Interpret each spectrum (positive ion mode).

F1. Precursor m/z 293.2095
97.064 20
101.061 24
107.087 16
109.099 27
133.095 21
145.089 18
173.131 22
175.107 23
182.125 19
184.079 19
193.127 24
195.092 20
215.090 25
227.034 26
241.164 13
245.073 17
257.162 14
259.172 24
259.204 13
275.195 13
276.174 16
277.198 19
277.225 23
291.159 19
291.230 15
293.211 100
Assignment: Best ion formula, uncertain: C18H29O3+. This scan alone may not settle the call. Some main peaks are unassigned, so the spectrum may be mixed. Observed at 5.5 min.

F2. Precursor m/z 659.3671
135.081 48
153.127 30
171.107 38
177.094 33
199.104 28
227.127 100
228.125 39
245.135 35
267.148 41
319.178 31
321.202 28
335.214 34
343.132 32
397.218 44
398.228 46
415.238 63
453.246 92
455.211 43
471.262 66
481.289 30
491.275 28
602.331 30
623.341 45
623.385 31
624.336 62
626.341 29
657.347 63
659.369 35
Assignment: Best ion formula, uncertain: C33H55O13+. This scan alone may not settle the call. (p = 0.70). Observed at 5.3 min.
Peaks:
- m/z 135.081 C9H11O+
- m/z 153.127 C10H17O+
- m/z 227.127 C12H19O4+
- m/z 245.135 C19H17+
- m/z 319.178 C15H27O7+
- m/z 343.132 C23H19O3+
- m/z 397.218 C21H33O7+
- m/z 453.246 C24H37O8+
- m/z 455.211 C19H35O12+
- m/z 471.262 C24H39O9+
- m/z 491.275 C20H43O13+
- m/z 623.341 C33H51O11+ (2 H2O lost)
- m/z 659.369 C33H55O13+ (precursor)

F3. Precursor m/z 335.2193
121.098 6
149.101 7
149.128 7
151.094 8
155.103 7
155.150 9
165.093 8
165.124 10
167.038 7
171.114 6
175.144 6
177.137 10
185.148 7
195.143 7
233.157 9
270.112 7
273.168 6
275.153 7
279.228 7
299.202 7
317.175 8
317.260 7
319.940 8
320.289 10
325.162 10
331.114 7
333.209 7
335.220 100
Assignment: Best ion formula, uncertain: C18H32NaO4+. Another ion of the same compound would help confirm this. Observed at 5.3 min.

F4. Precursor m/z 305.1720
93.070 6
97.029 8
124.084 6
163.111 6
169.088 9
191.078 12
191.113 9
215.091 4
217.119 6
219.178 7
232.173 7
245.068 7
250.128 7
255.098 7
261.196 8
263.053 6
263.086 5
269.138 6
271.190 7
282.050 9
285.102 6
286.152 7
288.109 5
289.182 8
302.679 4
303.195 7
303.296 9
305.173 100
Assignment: Best ion formula, uncertain: C16H26NaO4+. Another ion of the same compound would help confirm this. Observed at 5.6 min.

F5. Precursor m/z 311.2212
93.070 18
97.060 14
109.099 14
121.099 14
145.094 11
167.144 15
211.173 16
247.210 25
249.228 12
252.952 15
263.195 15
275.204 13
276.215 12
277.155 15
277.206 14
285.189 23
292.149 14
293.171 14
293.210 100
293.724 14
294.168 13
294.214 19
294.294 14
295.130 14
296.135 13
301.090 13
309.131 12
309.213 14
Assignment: Best ion formula, uncertain: C18H31O4+. Some main peaks are unassigned, so the spectrum may be mixed. Observed at 5.6 min.

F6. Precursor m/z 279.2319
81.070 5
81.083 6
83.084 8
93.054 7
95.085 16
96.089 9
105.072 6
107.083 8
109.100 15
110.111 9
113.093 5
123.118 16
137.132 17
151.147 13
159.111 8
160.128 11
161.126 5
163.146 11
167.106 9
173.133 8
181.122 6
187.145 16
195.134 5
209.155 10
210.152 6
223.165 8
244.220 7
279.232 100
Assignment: Composition C18H31O2+; not identified further. Observed at 5.9 min.

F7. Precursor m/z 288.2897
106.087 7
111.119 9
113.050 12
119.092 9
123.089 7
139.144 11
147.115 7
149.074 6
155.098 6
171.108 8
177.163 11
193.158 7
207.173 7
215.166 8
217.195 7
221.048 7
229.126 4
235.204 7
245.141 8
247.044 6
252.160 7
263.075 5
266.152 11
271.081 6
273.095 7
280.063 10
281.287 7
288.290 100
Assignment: Best ion formula, uncertain: C17H38NO2+. This scan alone may not settle the call. Observed at 4.7 min.

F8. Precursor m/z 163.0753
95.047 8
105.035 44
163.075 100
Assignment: Composition C10H11O2+; not identified further. This scan alone may not settle the call. (p = 0.98). Observed at 5.9 min.
Structure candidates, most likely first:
- Allyl benzoate, C=CCOC(=O)c1ccccc1 as [M+H]+ 34%
- Benzoylacetone, CC(=O)CC(=O)c1ccccc1 as [M+H]+ 10%
- 3-hydroxypropyl benzoate, O=C(OCCCO)c1ccccc1 as [M+H-H2O]+ 5%
- none of these 51%
Peaks:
- m/z 95.047 C6H7O+ (C4H4O lost)
- m/z 105.035 C7H5O+ (C3H6O lost)
- m/z 163.075 C10H11O2+ (precursor)

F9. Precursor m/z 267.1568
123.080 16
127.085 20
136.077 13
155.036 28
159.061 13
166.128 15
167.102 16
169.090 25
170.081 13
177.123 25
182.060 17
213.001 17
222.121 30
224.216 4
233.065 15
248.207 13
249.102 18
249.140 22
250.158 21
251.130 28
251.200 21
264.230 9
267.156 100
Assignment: Best ion formula, uncertain: C15H23O4+. This scan alone may not settle the call. Some main peaks are unassigned, so the spectrum may be mixed. Observed at 5.0 min.

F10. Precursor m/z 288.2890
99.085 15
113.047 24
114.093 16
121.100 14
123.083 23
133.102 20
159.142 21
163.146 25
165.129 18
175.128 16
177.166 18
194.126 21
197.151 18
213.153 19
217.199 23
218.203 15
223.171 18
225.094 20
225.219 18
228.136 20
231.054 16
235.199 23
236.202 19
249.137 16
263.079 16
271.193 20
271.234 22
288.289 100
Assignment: Best ion formula, uncertain: C17H38NO2+. This scan alone may not settle the call. Some main peaks are unassigned, so the spectrum may be mixed. Observed at 4.9 min.

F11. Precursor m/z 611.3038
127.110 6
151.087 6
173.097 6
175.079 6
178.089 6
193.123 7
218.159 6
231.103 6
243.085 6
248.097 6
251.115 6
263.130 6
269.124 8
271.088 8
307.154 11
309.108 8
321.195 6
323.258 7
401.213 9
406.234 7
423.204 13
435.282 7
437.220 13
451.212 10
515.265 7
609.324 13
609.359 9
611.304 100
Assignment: Composition C29H48NaO12+; not identified further. Another ion of the same compound would help confirm this. (p = 0.93). Observed at 5.1 min.
Peaks:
- m/z 173.097 C12H13O+
- m/z 193.123 C12H17O2+
- m/z 231.103 C14H15O3+
- m/z 251.115 C10H19O7+
- m/z 263.130 C15H19O4+
- m/z 269.124 C10H21O8+
- m/z 437.220 C23H33O8+
- m/z 451.212 C18H36NaO11+
- m/z 611.304 C29H48NaO12+ (precursor)

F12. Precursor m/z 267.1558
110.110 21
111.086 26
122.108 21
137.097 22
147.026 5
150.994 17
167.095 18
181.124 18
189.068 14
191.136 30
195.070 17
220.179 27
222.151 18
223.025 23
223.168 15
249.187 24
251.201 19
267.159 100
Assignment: Composition C13H24NaO4+; not identified further. Another ion of the same compound would help confirm this. Observed at 5.6 min.

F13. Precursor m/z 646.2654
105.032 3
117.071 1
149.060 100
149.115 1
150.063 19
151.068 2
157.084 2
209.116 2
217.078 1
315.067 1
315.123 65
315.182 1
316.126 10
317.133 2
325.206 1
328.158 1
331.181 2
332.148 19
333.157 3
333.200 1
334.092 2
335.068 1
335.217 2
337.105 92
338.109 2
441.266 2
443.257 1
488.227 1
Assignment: [2M+NH4]+ of C18H18O5; best candidate, uncertain: Diethylene glycol dibenzoate, O=C(OCCOCCOC(=O)c1ccccc1)c1ccccc1. Another ion of the same compound would help confirm this. (p = 0.58). Observed at 5.4 min.
Peaks:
- m/z 149.060 C9H9O2+
- m/z 315.123 C18H19O5+
- m/z 332.148 C18H22NO5+

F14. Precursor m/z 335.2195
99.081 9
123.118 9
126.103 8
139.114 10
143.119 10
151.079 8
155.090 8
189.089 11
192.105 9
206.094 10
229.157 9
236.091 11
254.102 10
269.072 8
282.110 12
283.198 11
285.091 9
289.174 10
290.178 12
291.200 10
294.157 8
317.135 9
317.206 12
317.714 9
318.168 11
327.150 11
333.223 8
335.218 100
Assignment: Best ion formula, uncertain: C18H32NaO4+. Another ion of the same compound would help confirm this. Observed at 5.3 min.

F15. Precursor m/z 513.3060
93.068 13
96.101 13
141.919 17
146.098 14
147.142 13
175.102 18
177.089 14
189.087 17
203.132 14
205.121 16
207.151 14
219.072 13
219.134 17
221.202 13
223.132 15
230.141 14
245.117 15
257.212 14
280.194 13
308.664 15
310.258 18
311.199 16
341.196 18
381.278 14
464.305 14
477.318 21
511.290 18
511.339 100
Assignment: Formula: undetermined. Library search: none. Observed at 5.6 min.

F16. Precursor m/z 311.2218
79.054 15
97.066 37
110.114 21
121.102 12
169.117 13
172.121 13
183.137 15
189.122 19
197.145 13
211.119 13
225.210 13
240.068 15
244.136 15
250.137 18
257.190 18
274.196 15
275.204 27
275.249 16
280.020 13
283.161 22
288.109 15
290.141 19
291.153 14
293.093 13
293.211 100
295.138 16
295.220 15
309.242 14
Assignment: Composition C18H31O4+; not identified further. Some main peaks are unassigned, so the spectrum may be mixed. Observed at 5.7 min.

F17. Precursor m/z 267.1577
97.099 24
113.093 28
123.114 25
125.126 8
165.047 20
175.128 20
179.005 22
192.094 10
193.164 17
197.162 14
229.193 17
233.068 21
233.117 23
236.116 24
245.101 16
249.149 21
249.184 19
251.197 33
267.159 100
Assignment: Neutral losses: H2O to 249.149, CH5N to 236.116. Formula: undetermined. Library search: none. Observed at 5.8 min.

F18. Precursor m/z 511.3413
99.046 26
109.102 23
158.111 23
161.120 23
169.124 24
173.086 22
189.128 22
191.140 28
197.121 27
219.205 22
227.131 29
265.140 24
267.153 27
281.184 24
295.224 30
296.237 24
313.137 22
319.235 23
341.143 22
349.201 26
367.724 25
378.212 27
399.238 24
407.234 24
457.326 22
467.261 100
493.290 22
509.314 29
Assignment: By mass alone: 169.124 C10H17O2+, 109.102 C8H13+. Formula: undetermined. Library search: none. Observed at 5.6 min.

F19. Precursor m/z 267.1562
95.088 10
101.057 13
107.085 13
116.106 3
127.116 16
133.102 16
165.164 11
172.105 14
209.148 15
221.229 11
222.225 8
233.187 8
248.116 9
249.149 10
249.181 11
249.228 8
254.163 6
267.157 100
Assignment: Best ion formula, uncertain: C15H23O4+. This scan alone may not settle the call. Observed at 5.3 min.

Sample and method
Mass spectrometer: maXis
Sample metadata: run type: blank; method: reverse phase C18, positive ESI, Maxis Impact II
Project: Lululemon clothes study
